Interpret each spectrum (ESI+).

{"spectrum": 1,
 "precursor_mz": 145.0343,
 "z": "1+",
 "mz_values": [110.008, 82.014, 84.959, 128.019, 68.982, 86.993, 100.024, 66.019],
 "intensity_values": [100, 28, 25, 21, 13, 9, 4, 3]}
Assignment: Likely magnesium adduct ion: MgC4H9O4+. Confidence 0.59. Retention 63 s.

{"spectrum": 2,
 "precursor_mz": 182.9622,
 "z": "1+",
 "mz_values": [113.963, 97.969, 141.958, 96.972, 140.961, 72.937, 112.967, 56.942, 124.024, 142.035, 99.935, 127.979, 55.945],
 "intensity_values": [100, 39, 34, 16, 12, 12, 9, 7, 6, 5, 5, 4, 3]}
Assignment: Reads as inorganic or metal-containing ion. Confidence 0.80. Retention 63 s.

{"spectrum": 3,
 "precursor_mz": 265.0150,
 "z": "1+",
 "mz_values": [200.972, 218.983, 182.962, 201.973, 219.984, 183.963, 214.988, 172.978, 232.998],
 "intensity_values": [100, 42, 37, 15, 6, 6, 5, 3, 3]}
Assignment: Reads as inorganic or metal-containing ion. Confidence 0.80. Retention 64 s.

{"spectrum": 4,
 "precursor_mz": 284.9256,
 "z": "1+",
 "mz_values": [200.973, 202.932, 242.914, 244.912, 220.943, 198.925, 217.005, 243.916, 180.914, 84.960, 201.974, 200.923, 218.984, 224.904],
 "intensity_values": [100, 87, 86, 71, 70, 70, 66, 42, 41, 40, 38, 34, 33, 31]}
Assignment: Reads as inorganic or metal-containing ion. Confidence 0.80. Retention 57 s.

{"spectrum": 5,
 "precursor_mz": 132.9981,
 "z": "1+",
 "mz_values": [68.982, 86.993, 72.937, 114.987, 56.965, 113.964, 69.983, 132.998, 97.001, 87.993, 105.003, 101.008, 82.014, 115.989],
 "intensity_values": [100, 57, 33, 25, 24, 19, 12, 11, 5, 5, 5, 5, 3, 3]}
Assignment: Likely magnesium adduct ion: MgC2H5O5+. Confidence 0.55. Retention 57 s.

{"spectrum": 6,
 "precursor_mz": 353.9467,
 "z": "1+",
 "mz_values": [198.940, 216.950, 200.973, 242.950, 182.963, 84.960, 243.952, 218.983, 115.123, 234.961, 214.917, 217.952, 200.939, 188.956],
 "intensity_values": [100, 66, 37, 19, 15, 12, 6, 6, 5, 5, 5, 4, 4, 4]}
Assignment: Reads as inorganic or metal-containing ion. Confidence 0.80. Retention 65 s.

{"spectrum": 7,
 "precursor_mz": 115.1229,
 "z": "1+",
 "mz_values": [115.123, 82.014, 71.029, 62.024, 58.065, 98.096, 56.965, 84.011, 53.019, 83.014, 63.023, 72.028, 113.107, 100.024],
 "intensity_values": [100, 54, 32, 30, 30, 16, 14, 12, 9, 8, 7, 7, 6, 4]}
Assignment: Composition C6H15N2+; not identified further. Retention 57 s.

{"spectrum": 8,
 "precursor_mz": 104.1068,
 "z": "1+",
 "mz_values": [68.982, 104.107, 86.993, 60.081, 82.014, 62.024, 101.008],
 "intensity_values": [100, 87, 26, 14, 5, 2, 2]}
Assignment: Composition C5H14NO+; not identified further. Much of the strong signal is not assigned to this ion. Retention 63 s.

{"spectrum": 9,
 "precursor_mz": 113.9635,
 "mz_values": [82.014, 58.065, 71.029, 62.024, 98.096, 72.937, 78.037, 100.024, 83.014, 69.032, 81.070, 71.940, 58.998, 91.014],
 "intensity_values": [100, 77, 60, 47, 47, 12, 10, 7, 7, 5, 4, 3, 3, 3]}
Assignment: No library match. Formula: undetermined. Retention 63 s.

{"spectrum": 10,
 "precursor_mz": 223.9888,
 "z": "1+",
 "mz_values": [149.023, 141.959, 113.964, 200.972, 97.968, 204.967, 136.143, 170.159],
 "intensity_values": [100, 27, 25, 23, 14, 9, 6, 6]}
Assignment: Reads as inorganic or metal-containing ion. Confidence 0.80. Retention 56 s.

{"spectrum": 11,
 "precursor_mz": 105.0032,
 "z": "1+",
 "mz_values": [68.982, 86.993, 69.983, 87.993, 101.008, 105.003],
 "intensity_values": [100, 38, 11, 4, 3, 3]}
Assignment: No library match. Formula: undetermined. Neutral losses: H2O to 86.993, 2 H2O to 68.982. Retention 60 s.

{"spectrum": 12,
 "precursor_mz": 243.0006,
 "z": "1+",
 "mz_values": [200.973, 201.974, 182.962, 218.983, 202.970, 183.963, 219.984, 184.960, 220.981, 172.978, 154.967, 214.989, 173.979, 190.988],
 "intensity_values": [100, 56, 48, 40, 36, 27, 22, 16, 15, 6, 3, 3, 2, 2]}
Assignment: Reads as inorganic or metal-containing ion. Confidence 0.80. Retention 61 s.

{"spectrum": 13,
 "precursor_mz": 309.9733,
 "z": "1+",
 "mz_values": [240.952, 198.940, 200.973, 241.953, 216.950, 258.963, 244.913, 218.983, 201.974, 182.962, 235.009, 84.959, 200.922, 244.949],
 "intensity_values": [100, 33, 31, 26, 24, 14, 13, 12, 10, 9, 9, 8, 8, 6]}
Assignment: Reads as inorganic or metal-containing ion. Confidence 0.80. Retention 63 s.

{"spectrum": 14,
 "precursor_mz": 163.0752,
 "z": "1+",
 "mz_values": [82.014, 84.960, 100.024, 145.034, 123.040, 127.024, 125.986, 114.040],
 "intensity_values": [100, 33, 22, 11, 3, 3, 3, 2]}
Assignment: Ion formula probably C10H11O2+. This scan alone may not settle the call. Much of the strong signal is not assigned to this ion. Retention 56 s.

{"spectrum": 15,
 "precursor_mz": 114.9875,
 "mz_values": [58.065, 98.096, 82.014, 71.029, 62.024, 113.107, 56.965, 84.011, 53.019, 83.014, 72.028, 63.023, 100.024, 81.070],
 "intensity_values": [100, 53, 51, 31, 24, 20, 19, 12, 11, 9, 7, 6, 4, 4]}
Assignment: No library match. Formula: undetermined. Retention 62 s.

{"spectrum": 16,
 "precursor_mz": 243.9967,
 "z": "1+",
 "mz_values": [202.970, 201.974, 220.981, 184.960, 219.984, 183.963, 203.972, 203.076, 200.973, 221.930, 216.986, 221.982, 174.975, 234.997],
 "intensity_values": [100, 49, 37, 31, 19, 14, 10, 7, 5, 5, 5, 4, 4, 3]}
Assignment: Reads as inorganic or metal-containing ion. Confidence 0.80. Retention 55 s.

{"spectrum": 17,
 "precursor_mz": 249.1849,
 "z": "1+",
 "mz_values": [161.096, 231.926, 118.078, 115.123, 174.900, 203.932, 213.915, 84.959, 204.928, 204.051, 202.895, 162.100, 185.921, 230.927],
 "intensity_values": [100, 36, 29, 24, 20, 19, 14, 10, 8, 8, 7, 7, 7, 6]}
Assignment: Ion formula probably C16H25O2+. Confidence 0.83. Retention 58 s.
Peaks:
- 118.078: C9H10+•
- 161.096: C11H13O+ (loss of C5H12O)

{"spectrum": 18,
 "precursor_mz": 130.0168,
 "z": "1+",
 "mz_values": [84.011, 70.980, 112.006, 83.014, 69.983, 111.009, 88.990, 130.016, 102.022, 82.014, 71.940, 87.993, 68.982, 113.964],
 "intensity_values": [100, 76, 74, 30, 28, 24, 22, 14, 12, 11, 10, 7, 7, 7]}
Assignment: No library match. Formula: undetermined. Neutral losses: H2O to 112.006, CO to 102.022, CH2O2 to 84.011, CH4S to 82.014. Retention 57 s.

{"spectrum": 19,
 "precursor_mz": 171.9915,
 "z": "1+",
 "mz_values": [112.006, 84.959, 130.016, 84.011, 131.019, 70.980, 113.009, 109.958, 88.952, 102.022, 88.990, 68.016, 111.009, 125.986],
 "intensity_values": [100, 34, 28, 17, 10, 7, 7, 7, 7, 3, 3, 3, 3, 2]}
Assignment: Reads as metal adduct ion. Confidence 0.62. Retention 65 s.

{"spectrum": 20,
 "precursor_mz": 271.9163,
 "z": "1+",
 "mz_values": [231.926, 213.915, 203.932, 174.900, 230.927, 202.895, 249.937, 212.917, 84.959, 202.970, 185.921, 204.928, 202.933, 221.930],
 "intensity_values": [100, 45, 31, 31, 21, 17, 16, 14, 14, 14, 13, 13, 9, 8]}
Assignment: Reads as inorganic or metal-containing ion. This scan alone may not settle the call. Confidence 0.78. Retention 60 s.

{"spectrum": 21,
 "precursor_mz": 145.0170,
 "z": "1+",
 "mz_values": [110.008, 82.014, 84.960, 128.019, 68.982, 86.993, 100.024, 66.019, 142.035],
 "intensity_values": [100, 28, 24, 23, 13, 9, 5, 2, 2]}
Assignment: Likely magnesium adduct ion: MgC4H9O2S+. Confidence 0.67. Retention 59 s.

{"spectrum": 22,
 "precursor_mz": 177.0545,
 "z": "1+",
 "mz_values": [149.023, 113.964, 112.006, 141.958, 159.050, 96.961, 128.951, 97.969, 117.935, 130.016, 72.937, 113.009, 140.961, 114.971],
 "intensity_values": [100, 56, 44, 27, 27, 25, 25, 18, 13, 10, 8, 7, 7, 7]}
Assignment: Ion formula probably C10H9O3+. This scan alone may not settle the call. Much of the strong signal is not assigned to this ion. Retention 55 s.

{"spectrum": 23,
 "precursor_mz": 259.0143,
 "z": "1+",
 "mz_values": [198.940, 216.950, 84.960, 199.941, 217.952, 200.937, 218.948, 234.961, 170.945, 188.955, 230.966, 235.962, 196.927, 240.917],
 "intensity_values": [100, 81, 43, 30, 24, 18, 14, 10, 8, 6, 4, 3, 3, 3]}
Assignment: Reads as inorganic or metal-containing ion. Confidence 0.80. Retention 64 s.

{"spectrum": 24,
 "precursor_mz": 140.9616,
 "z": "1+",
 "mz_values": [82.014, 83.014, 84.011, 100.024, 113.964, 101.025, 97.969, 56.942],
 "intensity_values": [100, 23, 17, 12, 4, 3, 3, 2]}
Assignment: Reads as inorganic or metal-containing ion. This scan alone may not settle the call. Confidence 0.78. Retention 58 s.

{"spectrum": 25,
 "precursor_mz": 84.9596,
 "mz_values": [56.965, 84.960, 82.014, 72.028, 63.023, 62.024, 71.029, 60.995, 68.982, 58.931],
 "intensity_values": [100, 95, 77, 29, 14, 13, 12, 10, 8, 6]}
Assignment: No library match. Formula: undetermined. Neutral losses: CO to 56.965. Retention 60 s.

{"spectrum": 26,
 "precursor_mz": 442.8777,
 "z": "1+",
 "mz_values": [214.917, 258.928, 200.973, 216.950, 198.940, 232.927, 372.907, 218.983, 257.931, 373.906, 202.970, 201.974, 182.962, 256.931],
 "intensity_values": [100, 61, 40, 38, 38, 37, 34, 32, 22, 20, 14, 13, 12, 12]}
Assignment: Reads as inorganic or metal-containing ion. Confidence 0.80. Retention 65 s.

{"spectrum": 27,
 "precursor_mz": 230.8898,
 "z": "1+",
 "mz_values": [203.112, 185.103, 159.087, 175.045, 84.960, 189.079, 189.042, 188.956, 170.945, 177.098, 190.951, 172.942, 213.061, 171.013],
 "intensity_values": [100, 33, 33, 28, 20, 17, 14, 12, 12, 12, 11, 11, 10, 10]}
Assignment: Ion formula probably C4HBrNaO5+. Much of the strong signal is not assigned to this ion. Retention 59 s.

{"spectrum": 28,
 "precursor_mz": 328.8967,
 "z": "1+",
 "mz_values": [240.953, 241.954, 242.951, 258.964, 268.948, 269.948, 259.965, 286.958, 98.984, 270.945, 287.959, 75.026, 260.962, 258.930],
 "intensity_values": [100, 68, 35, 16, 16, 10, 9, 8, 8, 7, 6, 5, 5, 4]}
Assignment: Reads as inorganic or metal-containing ion. Confidence 0.80. Retention 59 s.

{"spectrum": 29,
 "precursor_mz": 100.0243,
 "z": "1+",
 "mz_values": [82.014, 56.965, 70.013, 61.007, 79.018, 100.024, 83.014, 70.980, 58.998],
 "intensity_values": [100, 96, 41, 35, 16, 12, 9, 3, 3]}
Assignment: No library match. Formula: undetermined. Neutral losses: H2O to 82.014, CH2O to 70.013. Retention 57 s.

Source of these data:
Listed for the study as a whole: Aspergillaceae sp., Meruliaceae sp.
MS platform: Q Exactive Plus
This injection: extract: ethanol swab extract; method: reverse phase LC-MS/MS, Q Exactive Plus; material: surface swab of wetted wood coupon (microbial growth)
Data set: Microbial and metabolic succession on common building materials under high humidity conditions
Keywords: metabolomics, built environment, wood
Accession: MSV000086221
